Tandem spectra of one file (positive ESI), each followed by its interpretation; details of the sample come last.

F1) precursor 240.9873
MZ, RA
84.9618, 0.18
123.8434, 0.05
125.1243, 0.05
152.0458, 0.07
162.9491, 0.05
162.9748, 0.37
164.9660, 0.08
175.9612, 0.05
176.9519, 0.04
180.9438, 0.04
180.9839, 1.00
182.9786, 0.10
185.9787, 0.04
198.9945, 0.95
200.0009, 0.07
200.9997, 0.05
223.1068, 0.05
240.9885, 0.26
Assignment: Reads as inorganic or metal-containing ion. (p = 0.80). Elutes at 4.5 min.

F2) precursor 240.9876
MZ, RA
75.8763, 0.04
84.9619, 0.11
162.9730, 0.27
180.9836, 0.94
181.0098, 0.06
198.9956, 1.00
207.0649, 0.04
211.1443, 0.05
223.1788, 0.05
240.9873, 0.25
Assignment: Reads as inorganic or metal-containing ion. (p = 0.80). Elutes at 4.5 min.

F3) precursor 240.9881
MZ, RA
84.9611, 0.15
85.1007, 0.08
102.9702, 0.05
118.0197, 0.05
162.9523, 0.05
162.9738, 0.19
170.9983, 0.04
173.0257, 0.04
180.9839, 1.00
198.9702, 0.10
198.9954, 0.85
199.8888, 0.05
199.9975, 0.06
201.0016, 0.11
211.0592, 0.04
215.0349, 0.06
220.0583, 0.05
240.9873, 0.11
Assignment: Reads as inorganic or metal-containing ion. This scan alone may not settle the call. (p = 0.78). Elutes at 4.5 min.

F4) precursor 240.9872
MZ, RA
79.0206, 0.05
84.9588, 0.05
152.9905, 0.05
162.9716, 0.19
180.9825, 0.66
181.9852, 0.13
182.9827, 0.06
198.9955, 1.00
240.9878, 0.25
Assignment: Reads as inorganic or metal-containing ion. (p = 0.80). Elutes at 4.5 min.

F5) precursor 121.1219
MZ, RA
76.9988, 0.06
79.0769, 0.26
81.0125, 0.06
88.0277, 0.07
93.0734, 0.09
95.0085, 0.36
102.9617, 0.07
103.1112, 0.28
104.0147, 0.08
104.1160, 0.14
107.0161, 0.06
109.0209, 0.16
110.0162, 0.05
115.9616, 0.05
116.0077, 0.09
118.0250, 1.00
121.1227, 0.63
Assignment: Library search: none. No formula scored well. Losses from the precursor: H2O to 103.1112. Fragments with one fitting formula: 103.1112 C6H15O+. Elutes at 4.6 min.

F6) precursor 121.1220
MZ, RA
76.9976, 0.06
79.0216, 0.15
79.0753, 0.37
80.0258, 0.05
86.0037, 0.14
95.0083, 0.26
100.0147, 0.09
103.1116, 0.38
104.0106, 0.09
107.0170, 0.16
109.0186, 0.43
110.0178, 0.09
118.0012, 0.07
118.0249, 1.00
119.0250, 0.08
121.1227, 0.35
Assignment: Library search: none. No formula scored well. Losses from the precursor: H2O to 103.1116, C3H6 to 79.0753. Fragments with one fitting formula: 103.1116 C6H15O+. Elutes at 4.6 min.

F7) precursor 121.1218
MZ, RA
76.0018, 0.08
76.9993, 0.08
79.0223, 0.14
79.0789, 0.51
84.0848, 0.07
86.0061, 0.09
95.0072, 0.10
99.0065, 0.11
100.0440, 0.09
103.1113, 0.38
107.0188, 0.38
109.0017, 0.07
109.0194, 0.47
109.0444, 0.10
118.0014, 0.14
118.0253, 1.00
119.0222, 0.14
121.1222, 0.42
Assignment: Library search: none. No formula scored well. Losses from the precursor: H2O to 103.1113. Fragments with one fitting formula: 103.1113 C6H15O+. Elutes at 4.6 min.

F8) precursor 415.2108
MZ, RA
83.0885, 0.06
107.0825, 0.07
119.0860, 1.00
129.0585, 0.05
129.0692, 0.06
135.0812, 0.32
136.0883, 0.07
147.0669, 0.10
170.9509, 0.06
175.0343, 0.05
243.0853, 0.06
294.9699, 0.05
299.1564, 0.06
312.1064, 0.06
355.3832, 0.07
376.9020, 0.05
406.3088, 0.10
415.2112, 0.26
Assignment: Assigned ions: 243.0853 C11H15O6+, 129.0692 C10H9+, 119.0860 C9H11+. Ion C24H31O6+, likely [M+H]+ of C24H30O6; structure open. (p = 0.83). Elutes at 4.6 min.

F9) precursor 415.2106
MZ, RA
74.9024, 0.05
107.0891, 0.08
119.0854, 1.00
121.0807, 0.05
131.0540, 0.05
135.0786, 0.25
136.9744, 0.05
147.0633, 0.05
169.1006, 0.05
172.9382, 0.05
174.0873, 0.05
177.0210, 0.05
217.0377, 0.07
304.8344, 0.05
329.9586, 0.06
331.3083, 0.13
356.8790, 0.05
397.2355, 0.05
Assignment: Peaks explained: 169.1006 C13H13+, 119.0854 C9H11+. Ion C24H31O6+, likely [M+H]+ of C24H30O6; structure open. (p = 0.81). Elutes at 4.7 min.
Chance of each structure for C24H30O6 [M+H]+: Austinoneol, C=C1C2(C)CC3=C(C)C4(C=CC(=O)OC4(C)C)CCC3(C)C1(C(=O)OC)C(=O)C2O 13%; not listed 87%

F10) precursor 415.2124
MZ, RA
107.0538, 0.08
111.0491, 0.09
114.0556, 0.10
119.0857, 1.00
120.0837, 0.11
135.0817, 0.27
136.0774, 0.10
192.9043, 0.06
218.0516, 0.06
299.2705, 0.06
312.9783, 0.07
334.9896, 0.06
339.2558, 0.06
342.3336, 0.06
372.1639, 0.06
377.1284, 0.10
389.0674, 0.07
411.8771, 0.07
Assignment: Tentative composition C24H31O6+. (p = 0.61). Elutes at 4.7 min.

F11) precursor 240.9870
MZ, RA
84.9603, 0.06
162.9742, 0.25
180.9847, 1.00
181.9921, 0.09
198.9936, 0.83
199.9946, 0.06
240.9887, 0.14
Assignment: Reads as inorganic or metal-containing ion. This scan alone may not settle the call. (p = 0.78). Elutes at 4.7 min.

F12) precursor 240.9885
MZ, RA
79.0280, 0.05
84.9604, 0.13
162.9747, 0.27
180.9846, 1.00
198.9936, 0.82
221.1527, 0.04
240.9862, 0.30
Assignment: Reads as inorganic or metal-containing ion. (p = 0.80). Elutes at 4.7 min.

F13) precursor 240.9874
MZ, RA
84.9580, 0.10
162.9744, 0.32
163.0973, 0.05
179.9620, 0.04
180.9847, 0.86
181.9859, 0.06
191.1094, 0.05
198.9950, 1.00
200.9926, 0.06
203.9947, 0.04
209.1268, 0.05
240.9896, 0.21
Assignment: Reads as inorganic or metal-containing ion. (p = 0.80). Elutes at 4.7 min.

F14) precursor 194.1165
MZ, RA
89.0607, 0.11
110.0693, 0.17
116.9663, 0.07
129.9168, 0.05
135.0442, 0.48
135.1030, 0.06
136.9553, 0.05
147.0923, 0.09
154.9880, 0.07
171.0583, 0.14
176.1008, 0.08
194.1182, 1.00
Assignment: Tentative composition C11H16NO2+. Elutes at 4.7 min.

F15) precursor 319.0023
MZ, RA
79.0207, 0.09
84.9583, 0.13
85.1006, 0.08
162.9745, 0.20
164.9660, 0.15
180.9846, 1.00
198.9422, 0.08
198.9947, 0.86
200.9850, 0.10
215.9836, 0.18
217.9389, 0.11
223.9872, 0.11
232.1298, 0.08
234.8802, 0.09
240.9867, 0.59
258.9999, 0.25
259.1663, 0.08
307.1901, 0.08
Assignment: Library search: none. Ranked ion formulas (unconfirmed): C8H12N2NaO6S2+ (score 0.09, explains 79%). Fragments with one fitting formula: 85.1006 C6H13+. Elutes at 4.8 min.

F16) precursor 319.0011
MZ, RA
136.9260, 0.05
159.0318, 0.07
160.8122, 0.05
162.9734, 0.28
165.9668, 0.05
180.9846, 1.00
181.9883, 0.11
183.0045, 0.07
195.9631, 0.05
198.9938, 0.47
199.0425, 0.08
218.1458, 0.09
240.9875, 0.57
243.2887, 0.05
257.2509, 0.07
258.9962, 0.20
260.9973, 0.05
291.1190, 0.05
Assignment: Likely iron adduct ion: FeC6H17NO8S+. (p = 0.56). Elutes at 4.8 min.

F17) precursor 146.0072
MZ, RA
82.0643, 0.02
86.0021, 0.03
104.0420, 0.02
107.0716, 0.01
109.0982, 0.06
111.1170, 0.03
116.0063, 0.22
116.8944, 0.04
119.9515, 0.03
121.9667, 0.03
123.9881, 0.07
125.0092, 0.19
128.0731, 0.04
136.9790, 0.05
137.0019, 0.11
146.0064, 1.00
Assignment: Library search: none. No formula scored well. Elutes at 4.9 min.

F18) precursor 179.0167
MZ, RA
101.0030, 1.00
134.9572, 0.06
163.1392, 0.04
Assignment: Tentative composition C4H12NaO2S2+. This scan alone may not settle the call. (p = 0.80). Elutes at 5.0 min.

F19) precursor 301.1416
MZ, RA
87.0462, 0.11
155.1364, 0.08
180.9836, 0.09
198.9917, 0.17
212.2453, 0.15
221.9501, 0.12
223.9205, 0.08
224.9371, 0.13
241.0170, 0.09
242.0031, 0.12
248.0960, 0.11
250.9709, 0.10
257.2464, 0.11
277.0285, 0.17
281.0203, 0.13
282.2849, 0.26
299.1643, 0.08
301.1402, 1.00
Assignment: Tentative composition C16H22NaO4+. This ion alone may not settle the call. Much of the strong signal is not assigned to this ion. Elutes at 5.1 min.

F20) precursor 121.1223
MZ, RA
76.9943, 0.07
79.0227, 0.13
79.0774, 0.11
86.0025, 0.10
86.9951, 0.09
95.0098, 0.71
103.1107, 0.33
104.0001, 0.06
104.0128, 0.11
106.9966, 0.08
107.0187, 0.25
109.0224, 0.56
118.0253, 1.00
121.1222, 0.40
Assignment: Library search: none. No formula scored well. Losses from the precursor: H2O to 103.1107. Fragments with one fitting formula: 103.1107 C6H15O+. Elutes at 5.1 min.

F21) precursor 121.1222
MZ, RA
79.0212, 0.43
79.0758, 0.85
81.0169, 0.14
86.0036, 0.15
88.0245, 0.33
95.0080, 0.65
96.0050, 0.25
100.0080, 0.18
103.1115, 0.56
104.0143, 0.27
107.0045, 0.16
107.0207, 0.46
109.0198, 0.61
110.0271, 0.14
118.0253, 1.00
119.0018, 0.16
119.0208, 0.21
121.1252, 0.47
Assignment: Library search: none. No formula scored well. Losses from the precursor: H2O to 103.1115, C3H6 to 79.0758. Fragments with one fitting formula: 103.1115 C6H15O+. Elutes at 5.2 min.

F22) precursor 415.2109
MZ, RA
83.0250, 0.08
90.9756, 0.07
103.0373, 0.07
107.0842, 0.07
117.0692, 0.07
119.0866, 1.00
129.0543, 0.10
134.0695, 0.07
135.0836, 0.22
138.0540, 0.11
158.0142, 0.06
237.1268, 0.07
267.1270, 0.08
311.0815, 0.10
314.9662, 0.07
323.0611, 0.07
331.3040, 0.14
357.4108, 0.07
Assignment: Fragments: 129.0543 C6H9O3+, 117.0692 C9H9+, 107.0842 C8H11+. Tentative composition C22H32NaO6+. Elutes at 5.2 min.

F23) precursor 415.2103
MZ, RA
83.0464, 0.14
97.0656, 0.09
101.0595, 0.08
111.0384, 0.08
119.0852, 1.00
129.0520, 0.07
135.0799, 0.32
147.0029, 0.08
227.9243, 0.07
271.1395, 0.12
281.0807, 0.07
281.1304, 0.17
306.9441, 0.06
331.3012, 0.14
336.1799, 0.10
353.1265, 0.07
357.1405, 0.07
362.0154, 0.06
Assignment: Fragments: 281.1304 C22H17+, 135.0799 C9H11O+, 119.0852 C9H11+, 97.0656 C6H9O+. Ion C24H31O6+, likely [M+H]+ of C24H30O6; structure open. (p = 0.81). Elutes at 5.2 min.

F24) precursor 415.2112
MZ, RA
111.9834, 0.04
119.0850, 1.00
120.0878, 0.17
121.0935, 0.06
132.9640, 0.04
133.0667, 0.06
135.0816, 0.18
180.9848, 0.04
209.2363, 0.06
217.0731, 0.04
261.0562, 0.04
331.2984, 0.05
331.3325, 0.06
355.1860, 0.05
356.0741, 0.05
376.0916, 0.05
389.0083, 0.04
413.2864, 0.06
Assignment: Ion C24H31O6+, likely [M+H]+ of C24H30O6; structure open. (p = 0.81). Elutes at 5.2 min.

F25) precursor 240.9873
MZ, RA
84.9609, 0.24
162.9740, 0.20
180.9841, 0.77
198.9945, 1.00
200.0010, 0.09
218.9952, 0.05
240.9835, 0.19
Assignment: Reads as inorganic or metal-containing ion. (p = 0.80). Elutes at 5.2 min.

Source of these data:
MS platform: maXis
Run type: blank
Title: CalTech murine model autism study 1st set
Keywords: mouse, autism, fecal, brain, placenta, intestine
